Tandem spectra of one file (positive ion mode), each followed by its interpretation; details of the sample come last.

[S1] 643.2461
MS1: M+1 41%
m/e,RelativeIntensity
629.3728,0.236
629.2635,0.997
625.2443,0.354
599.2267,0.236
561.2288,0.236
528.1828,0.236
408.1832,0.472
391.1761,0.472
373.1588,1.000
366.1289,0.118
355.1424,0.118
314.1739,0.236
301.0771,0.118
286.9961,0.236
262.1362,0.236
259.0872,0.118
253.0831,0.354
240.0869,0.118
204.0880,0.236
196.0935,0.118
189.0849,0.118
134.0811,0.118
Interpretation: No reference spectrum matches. No formula scored well. Precursor loses H2O to 625.2443. By mass alone: 134.0811 C5H12NO3+. Elutes at 382 s.

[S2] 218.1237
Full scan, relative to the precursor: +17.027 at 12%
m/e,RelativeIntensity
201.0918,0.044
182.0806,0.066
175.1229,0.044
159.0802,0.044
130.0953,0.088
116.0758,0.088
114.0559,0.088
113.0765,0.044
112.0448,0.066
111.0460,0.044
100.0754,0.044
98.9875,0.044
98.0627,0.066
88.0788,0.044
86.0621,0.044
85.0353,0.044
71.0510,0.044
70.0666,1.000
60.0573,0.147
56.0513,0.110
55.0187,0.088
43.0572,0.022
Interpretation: Best ion formula, uncertain: C7H16N5O3+. This spectrum alone may not be enough to confirm it. Confidence 0.67. Elutes at 382 s.
Fragment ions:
55.0187: C3H3O+
56.0513: C3H6N+
70.0666: C4H8N+
71.0510: C4H7O+
86.0621: C4H8NO+
114.0559: C5H8NO2+
Chance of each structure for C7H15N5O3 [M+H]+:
carbamoyl 2-amino-5-(diaminomethylideneamino)pentanoate, NC(=O)OC(=O)C(N)CCCN=C(N)N, p=0.08
NC(=O)NC(CCCN=C(N)N)C(=O)O, p=0.06
none of these, p=0.86

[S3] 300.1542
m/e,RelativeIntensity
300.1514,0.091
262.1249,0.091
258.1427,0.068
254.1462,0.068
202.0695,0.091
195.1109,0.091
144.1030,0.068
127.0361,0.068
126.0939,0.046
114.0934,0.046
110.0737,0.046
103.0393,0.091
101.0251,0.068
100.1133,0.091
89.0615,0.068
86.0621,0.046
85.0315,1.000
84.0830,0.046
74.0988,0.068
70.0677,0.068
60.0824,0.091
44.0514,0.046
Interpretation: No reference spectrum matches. No formula scored well. By mass alone: 103.0393 C4H7O3+, 100.1133 C6H14N+, 89.0615 C4H9O2+, 60.0824 C3H10N+. Elutes at 383 s.

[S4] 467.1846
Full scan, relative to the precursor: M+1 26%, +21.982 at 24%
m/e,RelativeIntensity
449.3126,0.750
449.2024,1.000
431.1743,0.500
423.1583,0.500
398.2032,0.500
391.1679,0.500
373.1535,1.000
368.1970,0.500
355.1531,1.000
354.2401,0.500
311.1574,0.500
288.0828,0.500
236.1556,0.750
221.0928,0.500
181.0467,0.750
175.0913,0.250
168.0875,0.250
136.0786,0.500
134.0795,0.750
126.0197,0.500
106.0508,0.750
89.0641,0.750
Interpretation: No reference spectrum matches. No formula scored well. By mass alone: 126.0197 C5H4NO3+, 106.0508 C3H8NO3+. Elutes at 383 s.

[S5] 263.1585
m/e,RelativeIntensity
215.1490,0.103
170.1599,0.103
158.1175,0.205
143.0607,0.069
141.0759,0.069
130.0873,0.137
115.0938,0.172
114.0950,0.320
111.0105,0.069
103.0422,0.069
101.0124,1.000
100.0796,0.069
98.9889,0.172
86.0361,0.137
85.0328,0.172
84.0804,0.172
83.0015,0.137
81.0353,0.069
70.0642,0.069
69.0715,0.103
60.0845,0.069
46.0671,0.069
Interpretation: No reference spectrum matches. No formula scored well. By mass alone: 84.0804 C5H10N+, 70.0642 C4H8N+, 69.0715 C5H9+. Often a marker: 84.0804 (lysine or pipecolate immonium); isomers are possible. Elutes at 384 s.

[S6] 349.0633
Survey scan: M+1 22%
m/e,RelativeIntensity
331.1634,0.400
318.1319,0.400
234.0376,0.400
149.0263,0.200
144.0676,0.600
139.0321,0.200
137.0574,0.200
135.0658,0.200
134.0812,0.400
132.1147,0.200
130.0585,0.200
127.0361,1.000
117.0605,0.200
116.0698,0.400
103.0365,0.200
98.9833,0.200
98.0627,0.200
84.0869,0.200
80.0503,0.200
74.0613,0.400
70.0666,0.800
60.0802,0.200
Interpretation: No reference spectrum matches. No formula scored well. By mass alone: 134.0812 C5H12NO3+, 132.1147 C5H14N3O+, 80.0503 C5H6N+, 74.0613 C3H8NO+, 70.0666 C4H8N+, 60.0802 C3H10N+. Often a marker: 70.0666 (proline immonium); isomers are possible. Elutes at 384 s.

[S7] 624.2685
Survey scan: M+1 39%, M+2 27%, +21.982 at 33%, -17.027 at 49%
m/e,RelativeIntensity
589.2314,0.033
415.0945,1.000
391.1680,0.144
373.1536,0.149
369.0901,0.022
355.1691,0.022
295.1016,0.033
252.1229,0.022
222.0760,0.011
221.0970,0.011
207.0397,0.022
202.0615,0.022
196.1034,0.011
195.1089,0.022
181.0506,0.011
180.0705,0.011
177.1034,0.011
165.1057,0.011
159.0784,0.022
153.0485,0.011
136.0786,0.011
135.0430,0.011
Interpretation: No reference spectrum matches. Candidate ion formulas, none certain: C36H38N3O7+ (score 0.12, explains 96%). Elutes at 384 s.

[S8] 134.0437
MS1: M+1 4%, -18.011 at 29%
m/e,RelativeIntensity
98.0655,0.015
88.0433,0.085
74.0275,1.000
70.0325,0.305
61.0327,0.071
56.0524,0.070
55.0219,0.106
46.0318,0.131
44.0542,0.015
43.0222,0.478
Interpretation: Best ion formula, uncertain: C4H8NO4+. This spectrum alone may not be enough to confirm it. Much of the strong signal is not assigned to this ion. Elutes at 385 s.

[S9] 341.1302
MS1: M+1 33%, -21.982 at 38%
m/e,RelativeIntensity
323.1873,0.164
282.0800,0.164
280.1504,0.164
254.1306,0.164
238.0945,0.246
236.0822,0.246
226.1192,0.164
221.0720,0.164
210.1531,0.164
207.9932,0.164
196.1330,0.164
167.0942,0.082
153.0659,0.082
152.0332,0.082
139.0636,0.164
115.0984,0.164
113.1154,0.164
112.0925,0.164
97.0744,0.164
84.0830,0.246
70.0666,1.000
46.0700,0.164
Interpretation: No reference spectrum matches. No formula scored well. By mass alone: 84.0830 C5H10N+, 70.0666 C4H8N+. Often a marker: 84.0830 (lysine or pipecolate immonium), 70.0666 (proline immonium); isomers are possible. Elutes at 385 s.

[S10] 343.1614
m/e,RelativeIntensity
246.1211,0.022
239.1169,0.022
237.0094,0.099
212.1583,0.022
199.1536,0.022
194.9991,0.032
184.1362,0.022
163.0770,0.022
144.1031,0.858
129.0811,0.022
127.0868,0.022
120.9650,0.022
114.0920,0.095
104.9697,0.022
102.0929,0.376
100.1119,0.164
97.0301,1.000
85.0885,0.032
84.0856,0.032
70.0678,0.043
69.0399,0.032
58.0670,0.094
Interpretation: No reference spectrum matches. No formula scored well. By mass alone: 100.1119 C6H14N+, 58.0670 C3H8N+. The spectrum may be mixed. Elutes at 385 s.

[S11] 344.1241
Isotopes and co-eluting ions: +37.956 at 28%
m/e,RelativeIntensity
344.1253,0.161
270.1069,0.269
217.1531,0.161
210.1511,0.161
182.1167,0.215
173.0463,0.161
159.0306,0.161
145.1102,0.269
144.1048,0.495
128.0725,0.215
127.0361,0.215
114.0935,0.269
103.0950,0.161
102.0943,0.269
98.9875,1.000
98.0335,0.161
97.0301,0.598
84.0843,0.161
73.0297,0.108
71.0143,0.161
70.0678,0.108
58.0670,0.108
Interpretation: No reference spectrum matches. No formula scored well. By mass alone: 114.0935 C6H12NO+, 73.0297 C3H5O2+, 71.0143 C3H3O2+, 58.0670 C3H8N+. Elutes at 385 s.

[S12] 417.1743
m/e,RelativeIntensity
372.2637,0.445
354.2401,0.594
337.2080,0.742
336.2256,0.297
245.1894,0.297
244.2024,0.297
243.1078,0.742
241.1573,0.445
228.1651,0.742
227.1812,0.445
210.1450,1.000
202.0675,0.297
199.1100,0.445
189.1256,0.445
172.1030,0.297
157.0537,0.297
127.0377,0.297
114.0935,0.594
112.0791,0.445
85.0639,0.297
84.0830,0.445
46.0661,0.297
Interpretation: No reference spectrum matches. Candidate ion formulas, none certain: C20H25N4O6+ (score 0.08, explains 73%). By mass alone: 114.0935 C6H12NO+, 84.0830 C5H10N+, 46.0661 C2H8N+. Often a marker: 84.0830 (lysine or pipecolate immonium); isomers are possible. Elutes at 386 s.

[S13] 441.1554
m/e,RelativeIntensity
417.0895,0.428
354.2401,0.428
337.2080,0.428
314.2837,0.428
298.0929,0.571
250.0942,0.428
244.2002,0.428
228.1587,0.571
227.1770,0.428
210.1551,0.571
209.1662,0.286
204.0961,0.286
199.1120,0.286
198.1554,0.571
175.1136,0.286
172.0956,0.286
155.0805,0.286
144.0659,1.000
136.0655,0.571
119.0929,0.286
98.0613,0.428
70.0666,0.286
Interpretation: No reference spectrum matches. No formula scored well. By mass alone: 70.0666 C4H8N+. Often a marker: 70.0666 (proline immonium); isomers are possible. The spectrum may be mixed. Elutes at 386 s.

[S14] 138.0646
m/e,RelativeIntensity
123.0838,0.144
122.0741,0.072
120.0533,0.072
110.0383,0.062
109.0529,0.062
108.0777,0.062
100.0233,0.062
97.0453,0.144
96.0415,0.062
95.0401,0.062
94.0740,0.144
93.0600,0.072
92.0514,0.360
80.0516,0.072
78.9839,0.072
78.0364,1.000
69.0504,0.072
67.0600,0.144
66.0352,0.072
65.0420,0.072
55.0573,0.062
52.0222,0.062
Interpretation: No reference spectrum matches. No formula scored well. Elutes at 386 s.

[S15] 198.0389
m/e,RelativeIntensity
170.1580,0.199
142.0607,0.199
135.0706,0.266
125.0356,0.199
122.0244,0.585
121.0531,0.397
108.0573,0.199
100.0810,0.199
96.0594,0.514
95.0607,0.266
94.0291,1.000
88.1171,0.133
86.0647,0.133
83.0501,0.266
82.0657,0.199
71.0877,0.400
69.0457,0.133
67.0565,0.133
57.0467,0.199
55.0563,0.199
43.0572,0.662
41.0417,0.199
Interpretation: Best ion formula, uncertain: C8H8NO5+. Much of the strong signal is not assigned to this ion. Elutes at 386 s.

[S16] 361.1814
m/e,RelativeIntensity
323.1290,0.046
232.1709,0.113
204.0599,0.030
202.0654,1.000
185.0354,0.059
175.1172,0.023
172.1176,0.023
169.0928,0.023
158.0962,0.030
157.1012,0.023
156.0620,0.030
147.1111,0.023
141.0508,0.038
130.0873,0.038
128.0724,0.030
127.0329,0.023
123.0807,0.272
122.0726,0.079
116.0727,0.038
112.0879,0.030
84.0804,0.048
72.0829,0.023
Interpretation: Best ion formula, uncertain: C13H25N6O6+. This spectrum alone may not be enough to confirm it. Confidence 0.70. Elutes at 386 s.
Fragment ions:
84.0804: C5H10N+
122.0726: C6H8N3+
123.0807: C8H11O+

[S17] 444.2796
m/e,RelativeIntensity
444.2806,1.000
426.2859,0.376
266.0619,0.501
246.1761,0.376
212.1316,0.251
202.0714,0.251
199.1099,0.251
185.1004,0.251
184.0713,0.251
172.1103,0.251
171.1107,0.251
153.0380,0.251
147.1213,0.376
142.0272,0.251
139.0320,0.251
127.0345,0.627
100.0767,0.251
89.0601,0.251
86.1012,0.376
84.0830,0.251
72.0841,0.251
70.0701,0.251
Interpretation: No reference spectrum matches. No formula scored well. By mass alone: 89.0601 C4H9O2+, 84.0830 C5H10N+. Often a marker: 89.0601 (polyethylene glycol unit), 84.0830 (lysine or pipecolate immonium); isomers are possible. The spectrum may be mixed. Elutes at 386 s.

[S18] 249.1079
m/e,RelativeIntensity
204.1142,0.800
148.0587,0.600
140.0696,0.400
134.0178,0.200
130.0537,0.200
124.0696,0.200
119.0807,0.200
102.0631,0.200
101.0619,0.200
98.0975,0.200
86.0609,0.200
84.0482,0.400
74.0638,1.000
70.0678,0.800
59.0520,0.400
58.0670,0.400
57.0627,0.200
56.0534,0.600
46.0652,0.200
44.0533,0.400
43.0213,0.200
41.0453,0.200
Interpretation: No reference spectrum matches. No formula scored well. By mass alone: 101.0619 C5H9O2+, 98.0975 C6H12N+, 86.0609 C4H8NO+, 58.0670 C3H8N+, 46.0652 C2H8N+. Elutes at 387 s.

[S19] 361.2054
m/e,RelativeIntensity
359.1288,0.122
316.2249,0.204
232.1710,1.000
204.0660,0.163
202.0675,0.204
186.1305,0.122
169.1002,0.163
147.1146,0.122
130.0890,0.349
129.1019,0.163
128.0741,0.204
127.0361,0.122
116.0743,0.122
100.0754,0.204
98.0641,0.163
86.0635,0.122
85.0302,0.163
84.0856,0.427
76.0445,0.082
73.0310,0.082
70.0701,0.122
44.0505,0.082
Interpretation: Best ion formula, uncertain: C15H29N4O6+. This spectrum alone may not be enough to confirm it. Elutes at 387 s.

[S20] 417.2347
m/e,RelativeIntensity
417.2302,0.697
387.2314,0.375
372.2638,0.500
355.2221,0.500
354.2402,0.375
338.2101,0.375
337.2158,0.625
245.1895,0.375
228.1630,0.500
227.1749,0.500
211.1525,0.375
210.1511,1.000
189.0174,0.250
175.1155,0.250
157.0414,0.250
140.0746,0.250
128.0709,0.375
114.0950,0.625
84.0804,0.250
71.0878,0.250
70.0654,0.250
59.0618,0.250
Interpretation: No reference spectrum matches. No formula scored well. Precursor loses CH2O to 387.2314. By mass alone: 84.0804 C5H10N+, 70.0654 C4H8N+, 59.0618 C2H7N2+. Often a marker: 84.0804 (lysine or pipecolate immonium), 70.0654 (proline immonium); isomers are possible. Elutes at 387 s.

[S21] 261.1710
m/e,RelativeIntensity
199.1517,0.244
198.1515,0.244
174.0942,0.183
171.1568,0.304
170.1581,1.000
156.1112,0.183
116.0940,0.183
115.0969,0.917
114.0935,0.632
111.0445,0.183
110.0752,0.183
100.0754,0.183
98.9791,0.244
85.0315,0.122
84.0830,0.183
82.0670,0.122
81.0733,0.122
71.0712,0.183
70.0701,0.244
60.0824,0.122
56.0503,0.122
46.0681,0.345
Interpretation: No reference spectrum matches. No formula scored well. By mass alone: 114.0935 C6H12NO+, 84.0830 C5H10N+, 82.0670 C5H8N+, 60.0824 C3H10N+, 56.0503 C3H6N+. Often a marker: 84.0830 (lysine or pipecolate immonium); isomers are possible. Elutes at 388 s.

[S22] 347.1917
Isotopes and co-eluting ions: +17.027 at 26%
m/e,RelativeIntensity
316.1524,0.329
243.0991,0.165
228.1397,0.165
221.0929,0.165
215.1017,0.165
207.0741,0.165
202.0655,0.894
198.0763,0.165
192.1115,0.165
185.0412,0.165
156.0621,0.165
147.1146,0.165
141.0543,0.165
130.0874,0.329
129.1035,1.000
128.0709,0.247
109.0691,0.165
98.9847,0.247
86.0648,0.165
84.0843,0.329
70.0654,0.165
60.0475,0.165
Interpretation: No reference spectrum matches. No formula scored well. Precursor loses CH5N to 316.1524. By mass alone: 70.0654 C4H8N+. Often a marker: 70.0654 (proline immonium); isomers are possible. Elutes at 388 s.

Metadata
Organism: Haliotis discus hannai
Mass spectrometer: ABI Sciex 5600 TripleTOF
Study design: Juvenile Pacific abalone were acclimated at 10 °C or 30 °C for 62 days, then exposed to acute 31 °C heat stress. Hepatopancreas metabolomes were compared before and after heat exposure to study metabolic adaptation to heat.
Method: positive ion mode, HILIC
Acclimation: 30 °C for 62 days
Material: hepatopancreas
Treatment: 31 °C acute heat for 3 hours
Sample metadata: heat exposure: group H exposure to 31°C for 3hours
Dataset: Metabolomics Adaptation of Juvenile Pacific Abalone Haliotis discus hannai to Heat Stress
